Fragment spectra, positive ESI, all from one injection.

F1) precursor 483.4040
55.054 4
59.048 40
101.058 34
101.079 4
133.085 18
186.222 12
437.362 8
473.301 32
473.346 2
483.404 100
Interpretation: Low-mass fragments fit 133.085 C6H13O3+, 55.054 C4H7+. Elutes at 9.9 min.

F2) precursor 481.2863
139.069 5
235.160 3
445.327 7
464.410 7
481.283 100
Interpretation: Best ion formula, uncertain: C28H43NaO3P+. This ion alone may not settle the call. Elutes at 9.9 min.

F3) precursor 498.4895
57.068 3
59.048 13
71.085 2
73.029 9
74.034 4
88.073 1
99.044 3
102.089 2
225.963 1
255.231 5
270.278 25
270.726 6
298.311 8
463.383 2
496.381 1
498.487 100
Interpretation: Best ion formula, uncertain: C31H64NO3+. Elutes at 10.1 min.
Peaks:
m/z 498.487 precursor
m/z 270.278 C17H36NO+
m/z 255.231 C16H31O2+
m/z 99.044 C5H7O2+
m/z 71.085 C5H11+
m/z 59.048 C3H7O+

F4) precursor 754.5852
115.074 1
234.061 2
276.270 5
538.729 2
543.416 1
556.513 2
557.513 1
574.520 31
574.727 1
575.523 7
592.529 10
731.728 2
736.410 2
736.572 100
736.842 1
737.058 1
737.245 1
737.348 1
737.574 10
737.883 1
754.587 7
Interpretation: Best ion formula, uncertain: C43H80NO9+. This scan alone may not settle the call. Elutes at 10.1 min.

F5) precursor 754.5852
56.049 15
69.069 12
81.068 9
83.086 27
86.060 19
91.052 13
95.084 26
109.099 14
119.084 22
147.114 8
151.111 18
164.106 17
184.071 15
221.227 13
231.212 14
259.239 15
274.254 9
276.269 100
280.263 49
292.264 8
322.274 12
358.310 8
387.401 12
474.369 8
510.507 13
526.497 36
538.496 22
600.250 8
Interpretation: Best ion formula, uncertain: C43H80NO9+. Elutes at 10.1 min.

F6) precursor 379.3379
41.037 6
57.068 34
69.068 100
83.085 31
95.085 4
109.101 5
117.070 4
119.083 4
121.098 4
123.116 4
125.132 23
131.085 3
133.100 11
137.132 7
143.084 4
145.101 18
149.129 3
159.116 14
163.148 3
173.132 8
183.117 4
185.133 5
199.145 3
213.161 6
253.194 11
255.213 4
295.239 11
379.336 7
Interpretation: Ion formula C28H43+; adduct and structure open. Elutes at 10.2 min.

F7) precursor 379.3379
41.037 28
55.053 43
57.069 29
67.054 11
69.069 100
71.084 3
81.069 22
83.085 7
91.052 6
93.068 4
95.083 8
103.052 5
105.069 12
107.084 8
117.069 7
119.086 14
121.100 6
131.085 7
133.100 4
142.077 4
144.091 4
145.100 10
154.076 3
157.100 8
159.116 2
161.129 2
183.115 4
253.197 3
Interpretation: Ion formula C28H43+; adduct and structure open. Likely class: Steroids and steroid derivatives. This scan alone may not settle the call. Elutes at 10.2 min.
Structure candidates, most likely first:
Ergosterol, CC(C)C(C)C=CC(C)C1CCC2C3=CC=C4CC(O)CCC4(C)C3CCC21C as [M+H-H2O]+ 0.23
CC(C)C(C)C=CC(C)C1CCC2C3C(O)C=C4CC(O)CCC4(C)C3CCC12C as [M+H-2H2O]+ 0.07
CC1=C(C=CC2=CCCC3(C)C2CCC3C(C)C=CC(C)C(C)C)CC(O)CC1 as [M+H-H2O]+ 0.04
ergosta-7,22-diene-3beta,6beta-diol, CC(C)C(C)C=CC(C)C1CCC2C3=CC(O)C4CC(O)CCC4(C)C3CCC21C as [M+H-2H2O]+ 0.03
none of these 0.63
Peaks:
m/z 183.115 C14H15+
m/z 157.100 C12H13+
m/z 145.100 C11H13+
m/z 133.100 C10H13+
m/z 131.085 C10H11+
m/z 121.100 C9H13+
m/z 119.086 C9H11+
m/z 117.069 C9H9+
m/z 105.069 C8H9+
m/z 83.085 C6H11+
m/z 81.069 C6H9+
m/z 69.069 C5H9+
m/z 67.054 C5H7+
m/z 57.069 C4H9+

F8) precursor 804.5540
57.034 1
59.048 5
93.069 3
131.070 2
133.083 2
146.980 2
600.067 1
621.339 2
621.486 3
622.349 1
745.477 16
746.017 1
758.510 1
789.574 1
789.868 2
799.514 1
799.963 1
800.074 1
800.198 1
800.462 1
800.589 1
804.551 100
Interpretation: Probably PC 36:4, C44H80NO8P, as [M+Na]+. Elutes at 10.2 min.
Peaks:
m/z 804.551 precursor
m/z 745.477 C41H71NaO8P+
m/z 621.486 C41H65O4+
m/z 621.339 C31H53NNaO8P+•
m/z 146.980 C2H5NaO4P+
m/z 131.070 C6H11O3+
m/z 93.069 C7H9+
m/z 59.048 C3H7O+
m/z 57.034 C3H5O+

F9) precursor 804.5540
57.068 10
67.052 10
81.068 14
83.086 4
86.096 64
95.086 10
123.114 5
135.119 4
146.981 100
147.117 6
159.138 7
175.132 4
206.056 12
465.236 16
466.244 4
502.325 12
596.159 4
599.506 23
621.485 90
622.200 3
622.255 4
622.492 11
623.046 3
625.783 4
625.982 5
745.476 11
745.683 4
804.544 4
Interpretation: A weak lead: PC 36:4, C44H80NO8P, [M+Na]+. Elutes at 10.2 min.
Peaks:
m/z 804.544 precursor
m/z 745.476 C41H71NaO8P+
m/z 621.485 C41H65O4+
m/z 146.981 C2H5NaO4P+
m/z 86.096 C5H12N+
m/z 83.086 C6H11+
m/z 81.068 C6H9+

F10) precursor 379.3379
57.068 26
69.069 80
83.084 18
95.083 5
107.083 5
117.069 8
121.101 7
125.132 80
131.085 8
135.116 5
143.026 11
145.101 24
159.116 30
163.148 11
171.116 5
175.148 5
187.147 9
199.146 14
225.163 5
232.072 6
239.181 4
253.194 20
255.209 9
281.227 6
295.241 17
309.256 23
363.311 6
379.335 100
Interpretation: [M+H-H2O]+ of C28H44O; best candidate, uncertain: Ergosterol, CC(C)C(C)C=CC(C)C1CCC2C3=CC=C4CC(O)CCC4(C)C3CCC21C. Likely class: Steroids and steroid derivatives. Elutes at 10.2 min.
Structure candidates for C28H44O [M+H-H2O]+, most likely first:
Ergosterol, CC(C)C(C)C=CC(C)C1CCC2C3=CC=C4CC(O)CCC4(C)C3CCC21C 0.70
none of these 0.30
Peaks:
m/z 379.335 precursor
m/z 309.256 C23H33+
m/z 295.241 C22H31+
m/z 255.209 C19H27+
m/z 253.194 C19H25+
m/z 225.163 C17H21+
m/z 187.147 C14H19+
m/z 175.148 C13H19+
m/z 171.116 C13H15+
m/z 163.148 C12H19+
m/z 159.116 C12H15+
m/z 145.101 C11H13+
m/z 135.116 C10H15+
m/z 131.085 C10H11+
m/z 125.132 C9H17+
m/z 121.101 C9H13+
m/z 117.069 C9H9+
m/z 83.084 C6H11+
m/z 69.069 C5H9+

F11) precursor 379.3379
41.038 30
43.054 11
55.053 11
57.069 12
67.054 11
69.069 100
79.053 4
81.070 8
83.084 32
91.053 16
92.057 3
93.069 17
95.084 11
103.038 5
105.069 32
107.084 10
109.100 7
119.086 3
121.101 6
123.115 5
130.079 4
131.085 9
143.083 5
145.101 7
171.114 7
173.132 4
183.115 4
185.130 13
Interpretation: Ion formula C28H43+; adduct and structure open. Likely class: Steroids and steroid derivatives. This scan alone may not settle the call. Elutes at 10.2 min.
Structure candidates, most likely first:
Ergosterol, CC(C)C(C)C=CC(C)C1CCC2C3=CC=C4CC(O)CCC4(C)C3CCC21C as [M+H-H2O]+ 0.23
CC(C)C(C)C=CC(C)C1CCC2C3C(O)C=C4CC(O)CCC4(C)C3CCC12C as [M+H-2H2O]+ 0.07
CC1=C(C=CC2=CCCC3(C)C2CCC3C(C)C=CC(C)C(C)C)CC(O)CC1 as [M+H-H2O]+ 0.04
ergosta-7,22-diene-3beta,6beta-diol, CC(C)C(C)C=CC(C)C1CCC2C3=CC(O)C4CC(O)CCC4(C)C3CCC21C as [M+H-2H2O]+ 0.03
none of these 0.63
Peaks:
m/z 185.130 C14H17+
m/z 183.115 C14H15+
m/z 173.132 C13H17+
m/z 145.101 C11H13+
m/z 131.085 C10H11+
m/z 121.101 C9H13+
m/z 109.100 C8H13+
m/z 105.069 C8H9+
m/z 95.084 C7H11+
m/z 93.069 C7H9+
m/z 91.053 C7H7+
m/z 83.084 C6H11+
m/z 81.070 C6H9+
m/z 69.069 C5H9+
m/z 67.054 C5H7+
m/z 57.069 C4H9+
m/z 55.053 C4H7+
m/z 43.054 C3H7+
m/z 41.038 C3H5+

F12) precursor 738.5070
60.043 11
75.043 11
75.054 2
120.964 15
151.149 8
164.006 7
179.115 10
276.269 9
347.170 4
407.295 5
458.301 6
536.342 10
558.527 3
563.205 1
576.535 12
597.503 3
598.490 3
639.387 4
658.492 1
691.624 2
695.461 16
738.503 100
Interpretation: Best ion formula, uncertain: C39H74NNaO8P+. Elutes at 10.2 min.
Peaks:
m/z 738.503 precursor
m/z 695.461 C37H69NaO8P+
m/z 658.492 C38H70NNaO4P+
m/z 458.301 C24H45NO5P+
m/z 75.043 C3H7O2+
m/z 60.043 C2H6NO+

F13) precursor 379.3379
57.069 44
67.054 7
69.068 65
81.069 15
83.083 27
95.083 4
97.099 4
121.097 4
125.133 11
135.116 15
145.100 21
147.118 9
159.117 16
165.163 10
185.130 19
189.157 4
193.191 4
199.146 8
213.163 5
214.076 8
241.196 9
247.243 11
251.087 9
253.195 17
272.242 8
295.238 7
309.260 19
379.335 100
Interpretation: Ion formula C28H43+; adduct and structure open. This scan alone may not settle the call. Elutes at 10.2 min.

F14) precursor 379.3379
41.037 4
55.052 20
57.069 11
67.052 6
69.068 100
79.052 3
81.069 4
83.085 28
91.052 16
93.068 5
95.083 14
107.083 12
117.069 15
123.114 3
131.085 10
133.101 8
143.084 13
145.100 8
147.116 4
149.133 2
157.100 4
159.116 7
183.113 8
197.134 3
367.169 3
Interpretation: Ion formula C28H43+; adduct and structure open. This scan alone may not settle the call. Much of the strong signal is not assigned to this ion. Elutes at 10.2 min.

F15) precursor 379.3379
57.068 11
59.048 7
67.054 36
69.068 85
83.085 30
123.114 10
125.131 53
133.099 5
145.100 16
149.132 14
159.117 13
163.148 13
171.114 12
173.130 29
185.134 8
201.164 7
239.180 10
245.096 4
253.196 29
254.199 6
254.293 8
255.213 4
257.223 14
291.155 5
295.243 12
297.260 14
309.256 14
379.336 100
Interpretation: Best ion formula, uncertain: C28H43+. This scan alone may not settle the call. Elutes at 10.3 min.

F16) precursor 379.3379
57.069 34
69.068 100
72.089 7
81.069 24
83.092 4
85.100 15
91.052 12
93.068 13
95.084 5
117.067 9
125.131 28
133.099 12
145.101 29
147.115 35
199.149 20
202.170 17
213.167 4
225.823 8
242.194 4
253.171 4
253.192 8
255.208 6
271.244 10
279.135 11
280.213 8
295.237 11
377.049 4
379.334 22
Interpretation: Best ion formula, uncertain: C28H43+. Elutes at 10.3 min.

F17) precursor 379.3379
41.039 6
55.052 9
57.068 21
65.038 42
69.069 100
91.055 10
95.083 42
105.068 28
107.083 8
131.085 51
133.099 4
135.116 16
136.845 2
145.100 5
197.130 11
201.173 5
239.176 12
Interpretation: Ion formula C28H43+; adduct and structure open. Likely class: Steroids and steroid derivatives. This scan alone may not settle the call. Elutes at 10.3 min.
Structure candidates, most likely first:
Ergosterol, CC(C)C(C)C=CC(C)C1CCC2C3=CC=C4CC(O)CCC4(C)C3CCC21C as [M+H-H2O]+ 0.23
CC(C)C(C)C=CC(C)C1CCC2C3C(O)C=C4CC(O)CCC4(C)C3CCC12C as [M+H-2H2O]+ 0.07
CC1=C(C=CC2=CCCC3(C)C2CCC3C(C)C=CC(C)C(C)C)CC(O)CC1 as [M+H-H2O]+ 0.04
ergosta-7,22-diene-3beta,6beta-diol, CC(C)C(C)C=CC(C)C1CCC2C3=CC(O)C4CC(O)CCC4(C)C3CCC21C as [M+H-2H2O]+ 0.03
none of these 0.63
Peaks:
m/z 197.130 C15H17+
m/z 145.100 C11H13+
m/z 135.116 C10H15+
m/z 131.085 C10H11+
m/z 105.068 C8H9+
m/z 69.069 C5H9+
m/z 65.038 C5H5+
m/z 41.039 C3H5+

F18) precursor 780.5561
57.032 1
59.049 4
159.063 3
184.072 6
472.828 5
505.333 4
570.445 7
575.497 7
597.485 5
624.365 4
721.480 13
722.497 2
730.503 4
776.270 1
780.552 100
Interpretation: Best ion formula, uncertain: C44H79NO8P+. Elutes at 10.3 min.
Peaks:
m/z 780.552 precursor
m/z 624.365 C33H55NO8P+
m/z 597.485 C39H65O4+
m/z 575.497 C37H67O4+
m/z 184.072 C5H15NO4P+
m/z 159.063 C7H11O4+
m/z 59.049 C3H7O+
m/z 57.032 C3H5O+

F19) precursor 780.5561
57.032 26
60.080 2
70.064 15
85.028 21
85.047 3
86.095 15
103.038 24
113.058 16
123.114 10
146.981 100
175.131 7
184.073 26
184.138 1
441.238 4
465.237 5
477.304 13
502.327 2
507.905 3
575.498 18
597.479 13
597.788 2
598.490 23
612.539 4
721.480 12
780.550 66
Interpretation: A weak lead: PC 34:2, C42H80NO8P, [M+Na]+. Elutes at 10.3 min.
Peaks:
m/z 780.550 precursor
m/z 612.539 C35H76NNaO3P+
m/z 465.237 C23H39NaO6P+
m/z 146.981 C2H5NaO4P+
m/z 113.058 C6H9O2+
m/z 103.038 C4H7O3+
m/z 85.028 C4H5O2+
m/z 70.064 C4H8N+

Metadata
Species: Aspergillus parvulus
Mass spectrometer: 6545 Q-TOF LC/MS
Study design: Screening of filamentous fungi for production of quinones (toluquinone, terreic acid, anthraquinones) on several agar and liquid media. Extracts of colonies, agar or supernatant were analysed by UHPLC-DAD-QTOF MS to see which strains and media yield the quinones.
Run details: strain: IBT 22039; medium: malt extract autolysate agar; setting: agar plate screening
Dataset: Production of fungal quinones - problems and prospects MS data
